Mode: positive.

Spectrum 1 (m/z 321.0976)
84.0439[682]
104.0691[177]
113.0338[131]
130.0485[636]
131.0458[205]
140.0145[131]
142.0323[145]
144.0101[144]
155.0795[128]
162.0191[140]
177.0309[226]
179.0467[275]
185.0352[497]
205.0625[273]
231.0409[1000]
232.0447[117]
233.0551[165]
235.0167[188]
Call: By mass alone: 113.0338 C4H5N2O2+, 84.0439 C4H6NO+. Commonly read as 84.0439 (glutamate or glutamine fragment), though other structures fit. tR 34 s.

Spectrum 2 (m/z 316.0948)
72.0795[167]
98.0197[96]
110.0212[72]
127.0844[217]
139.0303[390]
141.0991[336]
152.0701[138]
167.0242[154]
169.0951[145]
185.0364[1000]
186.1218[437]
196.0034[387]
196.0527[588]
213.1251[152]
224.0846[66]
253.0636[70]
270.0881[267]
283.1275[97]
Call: Losses from the precursor: CH2O2 to 270.0881. tR 58 s.

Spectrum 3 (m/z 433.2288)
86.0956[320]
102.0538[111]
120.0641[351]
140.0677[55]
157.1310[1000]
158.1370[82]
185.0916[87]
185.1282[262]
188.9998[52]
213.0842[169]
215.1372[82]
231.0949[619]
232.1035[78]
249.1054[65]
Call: Best ion formula, uncertain: C18H33N4O8+. tR 44 s.

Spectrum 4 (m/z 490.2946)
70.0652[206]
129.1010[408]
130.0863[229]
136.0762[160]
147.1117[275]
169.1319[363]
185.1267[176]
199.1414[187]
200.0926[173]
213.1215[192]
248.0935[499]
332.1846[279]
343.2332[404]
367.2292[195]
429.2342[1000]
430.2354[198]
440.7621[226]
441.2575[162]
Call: By mass alone: 147.1117 C6H15N2O2+, 136.0762 C8H10NO+, 130.0863 C6H12NO2+, 70.0652 C4H8N+. Commonly read as 136.0762 (tyrosine immonium), 70.0652 (proline immonium), though other structures fit. tR 197 s.

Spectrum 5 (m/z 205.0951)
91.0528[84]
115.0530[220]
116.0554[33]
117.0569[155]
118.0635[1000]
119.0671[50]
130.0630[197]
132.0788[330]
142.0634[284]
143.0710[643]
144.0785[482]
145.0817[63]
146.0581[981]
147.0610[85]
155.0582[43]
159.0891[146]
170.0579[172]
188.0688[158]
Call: Ion C9H14N2NaO2+, likely [M+Na]+ of C9H14N2O2; structure open. Another ion of the same compound would help confirm this. tR 53 s.
Fragment ions: 188.0688 C9H11NNaO2+ | 159.0891 C8H12N2Na+ | 146.0581 C7H9NNaO+ | 144.0785 C8H11NNa+ | 143.0710 C8H10NNa+• | 142.0634 C8H9NNa+ | 132.0788 C7H11NNa+ | 130.0630 C7H9NNa+ | 118.0635 C6H9NNa+ | 117.0569 C8H7N+• | 115.0530 C9H7+

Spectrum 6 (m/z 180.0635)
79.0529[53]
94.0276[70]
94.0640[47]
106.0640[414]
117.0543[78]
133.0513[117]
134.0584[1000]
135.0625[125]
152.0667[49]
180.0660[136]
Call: Losses from the precursor: CH2O2 to 134.0584, C2H2O3 to 106.0640. By mass alone: 117.0543 C5H9O3+. tR 60 s.

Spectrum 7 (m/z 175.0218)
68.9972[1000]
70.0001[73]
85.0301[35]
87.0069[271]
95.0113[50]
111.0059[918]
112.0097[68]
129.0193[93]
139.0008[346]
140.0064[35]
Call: Losses from the precursor: 2 H2O to 139.0008, CH2O2 + H2O to 111.0059. By mass alone: 87.0069 C3H3O3+. Formula candidates: C4H8NaO6+ (score 0.10, explains 68%). tR 18 s.

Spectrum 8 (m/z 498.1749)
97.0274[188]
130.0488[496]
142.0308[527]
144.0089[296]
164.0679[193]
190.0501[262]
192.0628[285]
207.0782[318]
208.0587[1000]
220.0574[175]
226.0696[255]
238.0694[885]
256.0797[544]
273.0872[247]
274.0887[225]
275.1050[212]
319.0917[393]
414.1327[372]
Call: No annotation. tR 39 s.

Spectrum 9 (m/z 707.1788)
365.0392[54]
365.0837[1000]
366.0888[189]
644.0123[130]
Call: Best ion formula, uncertain: C30H36NaO18+. tR 105 s.

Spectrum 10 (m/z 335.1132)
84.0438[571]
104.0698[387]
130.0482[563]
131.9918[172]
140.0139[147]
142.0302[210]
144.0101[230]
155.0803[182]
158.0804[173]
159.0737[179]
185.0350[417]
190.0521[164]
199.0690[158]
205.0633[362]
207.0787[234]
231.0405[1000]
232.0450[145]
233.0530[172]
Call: By mass alone: 104.0698 C4H10NO2+, 84.0438 C4H6NO+. Commonly read as 84.0438 (glutamate or glutamine fragment), though other structures fit. tR 182 s.

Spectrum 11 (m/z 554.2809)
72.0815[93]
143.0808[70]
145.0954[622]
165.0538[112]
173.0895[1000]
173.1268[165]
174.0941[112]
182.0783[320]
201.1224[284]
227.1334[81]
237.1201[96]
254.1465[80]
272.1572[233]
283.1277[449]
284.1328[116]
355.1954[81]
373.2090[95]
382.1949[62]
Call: Best ion formula, uncertain: C25H40N5O9+. tR 172 s.
Fragment ions: 283.1277 C13H19N2O5+ | 272.1572 C7H22N5O6+ | 254.1465 C7H20N5O5+ | 227.1334 C6H19N4O5+ | 201.1224 C9H17N2O3+ | 165.0538 C9H9O3+ | 143.0808 C6H11N2O2+ | 72.0815 C4H10N+

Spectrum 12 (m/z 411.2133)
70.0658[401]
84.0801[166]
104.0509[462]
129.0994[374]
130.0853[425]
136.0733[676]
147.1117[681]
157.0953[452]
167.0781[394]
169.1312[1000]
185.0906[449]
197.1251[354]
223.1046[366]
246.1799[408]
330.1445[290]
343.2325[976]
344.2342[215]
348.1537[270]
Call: By mass alone: 147.1117 C6H15N2O2+, 84.0801 C5H10N+, 70.0658 C4H8N+. Commonly read as 84.0801 (lysine or pipecolate immonium), 70.0658 (proline immonium), though other structures fit. tR 196 s.

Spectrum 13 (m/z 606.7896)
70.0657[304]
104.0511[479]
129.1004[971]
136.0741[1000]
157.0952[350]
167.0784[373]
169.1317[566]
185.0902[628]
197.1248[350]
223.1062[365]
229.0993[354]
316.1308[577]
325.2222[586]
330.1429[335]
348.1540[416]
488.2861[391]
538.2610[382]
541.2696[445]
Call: By mass alone: 70.0657 C4H8N+. Commonly read as 70.0657 (proline immonium), though other structures fit. tR 206 s.

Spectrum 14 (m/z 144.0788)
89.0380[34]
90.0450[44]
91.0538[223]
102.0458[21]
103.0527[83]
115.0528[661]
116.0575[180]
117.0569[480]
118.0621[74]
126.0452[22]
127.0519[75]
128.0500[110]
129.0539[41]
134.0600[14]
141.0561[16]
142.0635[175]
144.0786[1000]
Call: Losses from the precursor: NH3 to 127.0519. By mass alone: 91.0538 C7H7+, 89.0380 C7H5+. Commonly read as 91.0538 (benzyl or tropylium), though other structures fit. tR 71 s.

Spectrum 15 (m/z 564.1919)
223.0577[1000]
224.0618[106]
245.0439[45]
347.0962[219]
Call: Composition C23H34NO15+; not identified further. Another ion of the same compound would help confirm this. Some main peaks are unassigned, so the spectrum may be mixed. tR 146 s.

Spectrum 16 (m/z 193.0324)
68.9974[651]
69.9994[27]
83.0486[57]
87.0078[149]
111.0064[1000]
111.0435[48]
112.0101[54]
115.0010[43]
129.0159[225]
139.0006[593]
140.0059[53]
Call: Losses from the precursor: 3 H2O to 139.0006, CH2O2 + H2O to 129.0159. By mass alone: 87.0078 C3H3O3+. tR 17 s.

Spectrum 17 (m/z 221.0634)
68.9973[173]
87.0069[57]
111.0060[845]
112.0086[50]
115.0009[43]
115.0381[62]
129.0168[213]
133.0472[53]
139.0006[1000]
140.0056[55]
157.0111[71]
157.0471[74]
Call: By mass alone: 115.0381 C5H7O3+, 87.0069 C3H3O3+. Formula candidates: C6H14NaO7+ (score 0.48, explains 72%). tR 48 s.

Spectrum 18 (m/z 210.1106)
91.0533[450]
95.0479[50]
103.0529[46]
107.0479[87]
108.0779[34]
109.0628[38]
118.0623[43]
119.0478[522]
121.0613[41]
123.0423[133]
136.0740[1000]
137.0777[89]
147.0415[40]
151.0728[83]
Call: Losses from the precursor: C3H9NO2 to 119.0478. By mass alone: 91.0533 C7H7+. Commonly read as 91.0533 (benzyl or tropylium), though other structures fit. tR 82 s.

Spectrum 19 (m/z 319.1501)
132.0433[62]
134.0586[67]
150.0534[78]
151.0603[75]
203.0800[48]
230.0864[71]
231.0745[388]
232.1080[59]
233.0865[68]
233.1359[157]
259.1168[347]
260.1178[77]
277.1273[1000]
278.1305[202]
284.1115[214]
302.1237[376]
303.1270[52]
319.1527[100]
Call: Best ion formula, uncertain: C14H19N6O3+. tR 117 s.
Fragment ions: 319.1527 C14H19N6O3+ precursor | 302.1237 C14H16N5O3+ | 277.1273 C13H17N4O3+ | 259.1168 C13H15N4O2+ | 232.1080 C12H14N3O2+ | 151.0603 C6H7N4O+ | 132.0433 C8H6NO+

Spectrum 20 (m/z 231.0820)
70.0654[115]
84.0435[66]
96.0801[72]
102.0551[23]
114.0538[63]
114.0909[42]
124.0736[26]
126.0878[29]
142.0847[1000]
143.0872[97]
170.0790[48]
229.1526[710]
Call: By mass alone: 70.0654 C4H8N+. tR 23 s.

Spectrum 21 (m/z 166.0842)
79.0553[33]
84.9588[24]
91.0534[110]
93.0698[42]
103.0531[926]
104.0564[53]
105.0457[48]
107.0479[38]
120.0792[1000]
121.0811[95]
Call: Losses from the precursor: CH2O2 to 120.0792. By mass alone: 91.0534 C7H7+. tR 32 s.

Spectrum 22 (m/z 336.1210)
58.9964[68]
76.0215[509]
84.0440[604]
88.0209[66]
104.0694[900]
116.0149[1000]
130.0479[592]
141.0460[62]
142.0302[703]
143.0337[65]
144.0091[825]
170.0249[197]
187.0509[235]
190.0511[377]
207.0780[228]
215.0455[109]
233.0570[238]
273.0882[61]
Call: Composition C12H22N3O6S+; not identified further. tR 38 s.

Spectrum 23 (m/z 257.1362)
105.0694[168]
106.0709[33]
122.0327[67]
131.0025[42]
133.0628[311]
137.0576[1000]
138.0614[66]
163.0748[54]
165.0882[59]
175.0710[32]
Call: By mass alone: 105.0694 C8H9+. Formula candidates: C11H22NaO5+ (score 0.10, explains 77%). tR 180 s.

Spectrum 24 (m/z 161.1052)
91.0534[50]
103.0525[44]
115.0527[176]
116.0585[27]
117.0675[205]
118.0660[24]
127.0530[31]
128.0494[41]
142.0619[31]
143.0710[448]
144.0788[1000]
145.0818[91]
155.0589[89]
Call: Losses from the precursor: NH3 to 144.0788. Formula candidates: C8H14N2Na+ (score 0.21, explains 55%). tR 71 s.

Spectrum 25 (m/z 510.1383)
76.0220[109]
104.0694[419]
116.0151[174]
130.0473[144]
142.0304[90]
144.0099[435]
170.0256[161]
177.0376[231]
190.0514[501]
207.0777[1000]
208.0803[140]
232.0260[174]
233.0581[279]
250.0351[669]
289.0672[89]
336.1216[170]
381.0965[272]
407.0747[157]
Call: Losses from the precursor: C5H7NO3 to 381.0965. By mass alone: 104.0694 C4H10NO2+. tR 33 s.

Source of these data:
Source given for the study: food metagenome
MS platform: maXis
Preparation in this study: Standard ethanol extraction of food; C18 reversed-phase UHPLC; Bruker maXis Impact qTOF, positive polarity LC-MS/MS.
Material: kiwi ripe
Method: C18 UHPLC, positive mode, maXis Impact
Extract: ethanol
Data set: GFOP - Food - plate25 complex mixed
MassIVE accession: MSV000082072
